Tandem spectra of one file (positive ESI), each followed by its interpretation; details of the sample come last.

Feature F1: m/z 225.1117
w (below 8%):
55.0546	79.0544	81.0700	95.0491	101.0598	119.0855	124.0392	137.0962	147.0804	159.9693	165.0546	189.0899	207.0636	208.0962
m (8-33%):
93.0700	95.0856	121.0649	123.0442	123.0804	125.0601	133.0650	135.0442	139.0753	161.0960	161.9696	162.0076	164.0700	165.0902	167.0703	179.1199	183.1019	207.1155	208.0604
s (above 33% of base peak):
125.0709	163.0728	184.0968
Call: Composition C12H17O4+; not identified further. A better scan would help confirm this. Some main peaks are unassigned, so the spectrum may be mixed. Elutes at 2.4 min.

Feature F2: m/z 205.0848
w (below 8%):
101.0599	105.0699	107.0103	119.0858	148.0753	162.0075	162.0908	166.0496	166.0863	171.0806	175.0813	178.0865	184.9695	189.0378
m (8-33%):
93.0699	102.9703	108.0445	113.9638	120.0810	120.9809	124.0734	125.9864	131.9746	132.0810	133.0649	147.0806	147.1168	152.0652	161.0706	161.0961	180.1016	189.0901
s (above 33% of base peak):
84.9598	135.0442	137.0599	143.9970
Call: Neutral losses: CO2 to 161.0961. By mass alone: 161.0706 C9H9N2O+, 137.0599 C8H9O2+, 132.0810 C9H10N+, 119.0858 C9H11+, 105.0699 C8H9+, 101.0599 C5H9O2+, 93.0699 C7H9+. No confident formula. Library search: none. Elutes at 2.6 min.

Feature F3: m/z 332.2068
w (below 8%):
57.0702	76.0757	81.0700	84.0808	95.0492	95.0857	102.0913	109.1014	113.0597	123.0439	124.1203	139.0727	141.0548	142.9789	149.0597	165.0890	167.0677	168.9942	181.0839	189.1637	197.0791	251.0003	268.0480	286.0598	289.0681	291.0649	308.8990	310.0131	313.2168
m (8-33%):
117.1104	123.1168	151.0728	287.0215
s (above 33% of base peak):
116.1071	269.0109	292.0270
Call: Tentative composition C16H30NO6+. A better scan would help confirm this. Some main peaks are unassigned, so the spectrum may be mixed. Elutes at 2.6 min.

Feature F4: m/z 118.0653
w (below 8%):
55.0546	57.0703	59.0733	65.0389	69.0337	72.0445	100.0760	100.1122	105.0449	115.0544
m (8-33%):
53.0390 [C4H5+]	58.0655	95.0492
s (above 33% of base peak):
72.0809	91.0543 [C7H7+]	118.0653 [precursor]
Call: Tentative composition C8H8N+. Class: Benzene and substituted derivatives. Confidence 0.75. Elutes at 2.7 min.

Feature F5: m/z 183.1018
w (below 8%):
55.0539 [C4H7+]	67.0537 [C5H7+]	72.9372	79.0544 [C6H7+]	81.0700 [C6H9+]	83.0492 [C5H7O+]	90.9477	95.0492 [C6H7O+]	95.0856 [C7H11+]	105.0699 [C8H9+]	109.1012 [C8H13+]	111.0441 [C6H7O2+]	119.0856 [C9H11+]	121.0649 [C8H9O+]	124.0758	137.0962 [C9H13O+]	141.0547 [C7H9O3+]	142.0497	142.0863	147.0806 [C10H11O+]	151.0730	157.0859 [C8H13O3+]	166.0857
m (8-33%):
93.0700 [C7H9+]	97.0649 [C6H9O+]	123.0441 [C7H7O2+]	123.0805 [C8H11O+]	125.0598 [C7H9O2+]	131.9743	139.0755 [C8H11O2+]	141.9588	159.9692	165.0911 [C10H13O2+]	167.0703 [C9H11O3+]
s (above 33% of base peak):
113.9638	183.1017 [precursor]
Call: Likely formula C10H14O3 ([M+H]+, ion C10H15O3+). Confidence 0.80. Elutes at 2.7 min.
Chance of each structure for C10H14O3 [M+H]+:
- Ramulosin, CC1CC2CCCC(O)=C2C(=O)O1, p=0.10
- not listed, p=0.90

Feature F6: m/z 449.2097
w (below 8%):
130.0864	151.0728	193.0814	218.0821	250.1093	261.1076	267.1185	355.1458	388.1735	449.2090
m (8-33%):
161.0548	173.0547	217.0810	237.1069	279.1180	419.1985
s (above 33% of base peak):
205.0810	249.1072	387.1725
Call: Neutral losses: CH2O to 419.1985. By mass alone: 130.0864 C6H12NO2+. No confident formula. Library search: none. Elutes at 2.7 min.

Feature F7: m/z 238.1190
w (below 8%):
111.0441	125.0235	125.0598	137.0598	139.0391 [C7H7O3+]	139.0754	142.0500	151.0754 [C9H11O2+]	164.1073	180.1020	181.0859 [C10H13O3+]	192.1144	196.0964 [C10H14NO3+]	197.0811	221.0809	221.1125
m (8-33%):
153.0911 [C9H13O2+]	238.1203 [precursor]
s (above 33% of base peak):
198.1126 [C10H16NO3+]	220.1083 [C11H14N3O2+]
Call: Tentative composition C11H16N3O3+. A better scan would help confirm this. Confidence 0.76. Elutes at 2.5 min.

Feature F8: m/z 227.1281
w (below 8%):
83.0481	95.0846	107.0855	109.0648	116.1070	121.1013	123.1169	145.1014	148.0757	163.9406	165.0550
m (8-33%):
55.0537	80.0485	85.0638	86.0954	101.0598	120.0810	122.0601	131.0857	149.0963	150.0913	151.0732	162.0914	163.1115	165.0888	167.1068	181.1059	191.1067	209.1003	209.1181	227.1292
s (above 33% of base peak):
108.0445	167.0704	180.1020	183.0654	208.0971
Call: Tentative composition C12H19O4+. Some main peaks are unassigned, so the spectrum may be mixed. Elutes at 2.7 min.

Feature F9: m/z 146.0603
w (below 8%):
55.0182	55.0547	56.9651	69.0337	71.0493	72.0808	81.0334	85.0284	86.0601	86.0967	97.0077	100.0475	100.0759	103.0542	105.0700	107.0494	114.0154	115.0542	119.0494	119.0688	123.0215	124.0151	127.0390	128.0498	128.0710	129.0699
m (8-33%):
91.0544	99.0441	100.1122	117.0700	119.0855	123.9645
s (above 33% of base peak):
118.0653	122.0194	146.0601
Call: Tentative composition C9H8NO+. Elutes at 2.6 min.

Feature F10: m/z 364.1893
w (below 8%):
67.0544	80.0261	81.0332	81.0701 [C6H9+]	95.0493	95.0857	109.1011	111.0446	119.0856	121.1014	129.0545	145.0497	147.1172	153.0884	163.0740	165.0766	183.0985	185.0968	187.1486	189.1638 [C14H21+]	218.0768	227.1246	229.1591	282.0653	300.0744	347.2207
m (8-33%):
123.0439 [C7H7O2+]	123.1166 [C9H15+]	139.0727	151.0726	165.0883	195.0995	272.0795	329.2103	364.1888 [precursor]
s (above 33% of base peak):
120.0575 [C5H11ClN+]
Call: Likely formula C17H30ClNO5 ([M+H]+, ion C17H31ClNO5+). Confidence 0.74. Elutes at 2.5 min.
Chance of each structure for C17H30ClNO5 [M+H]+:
- CC1(C)CC(OC(=O)CCC(=O)OCCO)CC(C)(C)N1CCCl (in silico), p=0.18
- not listed, p=0.82

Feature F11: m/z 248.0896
w (below 8%):
55.0182	57.0338	57.0702 [C4H9+]	69.0700	73.0285	85.0284	88.0758 [C4H10NO+]	121.1013	124.0735	133.0494	139.0729	148.0621	151.0729	165.0883	180.0881	192.0878	195.0989	208.0948	230.0794
s (above 33% of base peak):
106.0864 [C4H12NO2+]	248.0895 [precursor]
Call: Tentative composition C11H15NNaO4+. Confidence 0.81. Elutes at 2.7 min.

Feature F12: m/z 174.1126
w (below 8%):
56.9652	57.0702	58.0654	81.0700	83.0856 [C6H11+]	87.0441	87.0999	91.0542	95.0857	105.0701	109.0649	110.0605	110.1045	111.0805	113.0598	119.0857	127.0756	129.0704	137.0602	139.0752 [C8H11O2+]	146.0601	147.0806	150.0143	151.0728	151.9375	156.1012	156.1378	163.0733
m (8-33%):
67.0544 [C5H7+]	109.1013
s (above 33% of base peak):
86.0965 [C5H12N+]	128.1071 [C7H14NO+]	132.1021 [C6H14NO2+]
Call: Tentatively N-acetyl-l-leucine, CC(=O)NC(CC(C)C)C(=O)O or a related isomer (C8H15NO3, [M+H]+). Class: Carboxylic acids and derivatives. Confidence 0.61. Elutes at 2.6 min.
Chance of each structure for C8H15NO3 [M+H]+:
- N-acetyl-l-leucine, CC(=O)NC(CC(C)C)C(=O)O, p=0.61
- N-Acetyl-allo-isoleucine, CCC(C)C(NC(C)=O)C(=O)O, p=0.06
- N-acetyl-d-norleucine, CCCCC(NC(C)=O)C(=O)O, p=0.06
- not listed, p=0.27

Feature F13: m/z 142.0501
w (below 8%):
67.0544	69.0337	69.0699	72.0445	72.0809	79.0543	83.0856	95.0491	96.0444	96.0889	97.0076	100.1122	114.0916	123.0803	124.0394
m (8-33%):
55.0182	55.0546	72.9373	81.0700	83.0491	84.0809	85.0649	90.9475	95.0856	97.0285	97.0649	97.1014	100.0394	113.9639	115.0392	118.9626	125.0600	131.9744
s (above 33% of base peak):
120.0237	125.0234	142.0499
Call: Tentative composition C6H8NO3+. A better scan would help confirm this. Elutes at 2.6 min.

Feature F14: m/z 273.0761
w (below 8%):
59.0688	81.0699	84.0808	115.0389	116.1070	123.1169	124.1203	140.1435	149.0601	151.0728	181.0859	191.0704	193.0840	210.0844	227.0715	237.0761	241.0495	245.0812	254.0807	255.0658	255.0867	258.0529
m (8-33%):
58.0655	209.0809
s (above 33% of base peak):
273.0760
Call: Likely formula C15H12O5 ([M+H]+, ion C15H13O5+). Elutes at 2.5 min.

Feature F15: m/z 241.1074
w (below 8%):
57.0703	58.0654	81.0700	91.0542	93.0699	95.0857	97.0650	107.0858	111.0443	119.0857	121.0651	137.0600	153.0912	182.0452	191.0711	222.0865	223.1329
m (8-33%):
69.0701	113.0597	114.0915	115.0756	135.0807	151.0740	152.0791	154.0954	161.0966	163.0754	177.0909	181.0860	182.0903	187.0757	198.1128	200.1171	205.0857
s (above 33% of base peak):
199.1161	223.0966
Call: Likely formula C12H16O5 ([M+H]+, ion C12H17O5+). Elutes at 2.5 min.

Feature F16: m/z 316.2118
w (below 8%):
62.0603 [C2H8NO+]	76.0758 [C3H10NO+]	84.0808 [C5H10N+]	103.0947	115.0391 [C5H7O3+]	128.1071 [C7H14NO+]	176.0917	184.1700	216.1232 [C10H18NO4+]
m (8-33%):
81.0700 [C6H9+]	116.1071 [C6H14NO+]
s (above 33% of base peak):
102.0914 [C5H12NO+]	123.1169 [C9H15+]	316.2117 [precursor]
Call: Tentatively COC(=O)CCC(=O)OCCN1C(C)(C)CC(O)CC1(C)C or a related isomer (C16H29NO5, [M+H]+). Confidence 0.52. Elutes at 2.5 min.
Chance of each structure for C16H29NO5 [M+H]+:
- COC(=O)CCC(=O)OCCN1C(C)(C)CC(O)CC1(C)C, p=0.21
- C=C(CC(=O)OC)OOCCN1C(C)(C)CC(O)CC1(C)C, p=0.06
- COC(=O)CCC(=O)OCCN1C(C)(C)CCC(O)C1(C)C, p=0.05
- COC(=O)CCC(=O)OC1CC(C)(C)N(CCO)C(C)(C)C1 (in silico), p=0.03
- not listed, p=0.65

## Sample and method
Source: Alternaria
Mass spectrometer: Q Exactive
Preparation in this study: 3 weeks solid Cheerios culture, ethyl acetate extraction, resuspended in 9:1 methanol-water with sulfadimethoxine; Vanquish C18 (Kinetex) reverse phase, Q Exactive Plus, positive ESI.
Extract: ethyl acetate
Time: 3 weeks
Material: fungal culture extract
Method: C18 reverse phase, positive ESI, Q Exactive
Project: Chemical and Genetic Fungal Diversity
